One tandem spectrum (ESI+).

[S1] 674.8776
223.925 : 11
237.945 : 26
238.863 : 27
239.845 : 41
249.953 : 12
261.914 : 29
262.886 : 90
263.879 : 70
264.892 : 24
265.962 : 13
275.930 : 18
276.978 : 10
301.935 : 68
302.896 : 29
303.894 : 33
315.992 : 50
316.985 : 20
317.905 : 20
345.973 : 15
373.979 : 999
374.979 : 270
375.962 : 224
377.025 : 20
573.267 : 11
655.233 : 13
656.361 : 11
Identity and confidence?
Likely inorganic or metal-containing ion. Estimated probability 0.65. Elutes at 13.3 min.

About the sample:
Sample origin: Fungi
Acquired on: amaZon X
Study design: Crude extracts of many fungal strains isolated from plant root endosphere were profiled by UPLC-ESI-MS/MS for chemotaxonomy. Each run is a different strain in pure culture.
Preparation in this study: Crude extracts of fungal strains in pure culture analysed by UPLC-ESI-MS/MS on an amaZon X ion trap.
Material: crude extract of pure fungal culture
Setting: root endosphere isolate
Method: UPLC-ESI-MS/MS, amaZon X
Data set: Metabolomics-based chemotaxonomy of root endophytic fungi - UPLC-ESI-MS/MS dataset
Keywords: Endophytes, Fungi
